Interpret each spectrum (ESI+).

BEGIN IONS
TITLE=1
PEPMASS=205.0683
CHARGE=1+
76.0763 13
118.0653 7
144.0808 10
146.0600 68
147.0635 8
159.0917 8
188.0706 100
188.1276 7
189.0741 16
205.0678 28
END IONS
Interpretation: By mass alone: 159.0917 C10H11N2+, 144.0808 C10H10N+. Retention time: 1.5 min.

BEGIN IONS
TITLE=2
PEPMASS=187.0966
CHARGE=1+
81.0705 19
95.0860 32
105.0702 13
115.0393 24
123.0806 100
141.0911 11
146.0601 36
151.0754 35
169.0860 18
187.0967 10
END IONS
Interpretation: Mass differences fit H2O to 169.0860, 2 H2O to 151.0754, CH2O2 to 141.0911, CH2O2 + H2O to 123.0806. C9H15O4+; most likely C9H14O4 as [M+H]+. No structure assigned. Estimated probability 0.80. Retention time: 1.6 min.

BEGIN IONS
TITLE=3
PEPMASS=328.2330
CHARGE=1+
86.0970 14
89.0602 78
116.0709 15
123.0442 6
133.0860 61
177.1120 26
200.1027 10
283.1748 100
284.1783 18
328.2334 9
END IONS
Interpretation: Mass differences fit C2H7N to 283.1748. Tentatively CCOCCOCCOCCOCCOCCOCCO (C14H30O7, [M+NH4]+). Class: Organooxygen compounds. Estimated probability 0.59. Retention time: 1.6 min.
Chance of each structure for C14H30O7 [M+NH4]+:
- CCOCCOCCOCCOCCOCCOCCO 59%
- other 41%

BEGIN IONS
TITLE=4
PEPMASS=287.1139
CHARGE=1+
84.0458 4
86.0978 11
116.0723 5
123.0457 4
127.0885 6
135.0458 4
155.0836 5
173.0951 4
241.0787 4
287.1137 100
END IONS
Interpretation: Not annotated. Retention time: 1.4 min.

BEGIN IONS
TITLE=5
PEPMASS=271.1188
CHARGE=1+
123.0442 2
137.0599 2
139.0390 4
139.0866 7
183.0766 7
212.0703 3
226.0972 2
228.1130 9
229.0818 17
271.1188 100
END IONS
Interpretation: Mass differences fit HNCO to 228.1130, CH3NO to 226.0972. By mass alone: 139.0390 C7H7O3+, 123.0442 C7H7O2+. Retention time: 1.7 min.

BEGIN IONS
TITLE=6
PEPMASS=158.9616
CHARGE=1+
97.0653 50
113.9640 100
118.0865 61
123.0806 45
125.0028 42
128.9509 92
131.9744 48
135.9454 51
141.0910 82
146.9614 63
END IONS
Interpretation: Likely inorganic or metal-containing ion. Estimated probability 0.80. Retention time: 1.4 min.

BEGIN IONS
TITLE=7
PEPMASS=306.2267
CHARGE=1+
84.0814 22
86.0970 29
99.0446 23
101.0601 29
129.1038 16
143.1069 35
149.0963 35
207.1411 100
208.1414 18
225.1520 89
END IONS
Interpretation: By mass alone: 143.1069 C8H15O2+, 101.0601 C5H9O2+, 99.0446 C5H7O2+, 86.0970 C5H12N+, 84.0814 C5H10N+. Often a marker: 86.0970 (leucine or isoleucine immonium), 84.0814 (lysine or pipecolate immonium); isomers are possible. Retention time: 1.5 min.

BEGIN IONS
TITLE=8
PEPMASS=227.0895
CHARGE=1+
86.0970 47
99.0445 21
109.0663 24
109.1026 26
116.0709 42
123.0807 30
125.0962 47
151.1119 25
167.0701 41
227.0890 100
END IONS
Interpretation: By mass alone: 125.0962 C8H13O+, 116.0709 C5H10NO2+, 99.0445 C5H7O2+. Retention time: 1.6 min.

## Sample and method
Organism: Homo sapiens
Instrument: Q Exactive
Preparation in this study: Prewashed swabs wetted with 50% ethanol; extracts analyzed by data dependent LC-MS/MS on a Q Exactive.
Extract: 50% ethanol swab
Material: skin and surface swab
Project: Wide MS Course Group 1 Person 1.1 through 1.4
